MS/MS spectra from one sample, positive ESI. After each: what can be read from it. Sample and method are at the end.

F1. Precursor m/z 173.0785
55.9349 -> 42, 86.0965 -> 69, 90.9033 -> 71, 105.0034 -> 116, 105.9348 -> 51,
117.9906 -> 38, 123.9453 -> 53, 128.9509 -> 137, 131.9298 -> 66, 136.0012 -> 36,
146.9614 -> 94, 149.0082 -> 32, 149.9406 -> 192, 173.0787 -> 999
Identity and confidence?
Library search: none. No confident formula. RT 0.4 min.

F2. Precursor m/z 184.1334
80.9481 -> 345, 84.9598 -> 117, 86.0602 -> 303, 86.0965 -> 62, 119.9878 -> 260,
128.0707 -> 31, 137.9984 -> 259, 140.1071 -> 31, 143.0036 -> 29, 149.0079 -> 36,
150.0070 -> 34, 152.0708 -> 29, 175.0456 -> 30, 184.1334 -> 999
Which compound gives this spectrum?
Tentative composition C10H18NO2+. This scan alone may not settle the call. RT 0.4 min.

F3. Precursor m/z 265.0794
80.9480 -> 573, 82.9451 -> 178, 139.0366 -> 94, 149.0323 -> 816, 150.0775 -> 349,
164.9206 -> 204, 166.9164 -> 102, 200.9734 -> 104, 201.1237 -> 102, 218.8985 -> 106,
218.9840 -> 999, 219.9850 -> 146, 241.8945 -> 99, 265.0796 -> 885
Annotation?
Tentative composition C10H14N2NaO5+. This scan alone may not settle the call. Much of the strong signal is not assigned to this ion. RT 0.4 min.

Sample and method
Source given for the study: environmental samples
Mass spectrometer: Q Exactive
Preparation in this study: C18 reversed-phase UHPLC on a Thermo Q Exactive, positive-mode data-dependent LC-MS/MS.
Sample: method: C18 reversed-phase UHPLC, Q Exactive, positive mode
Project: EMP 500 Metabolomics
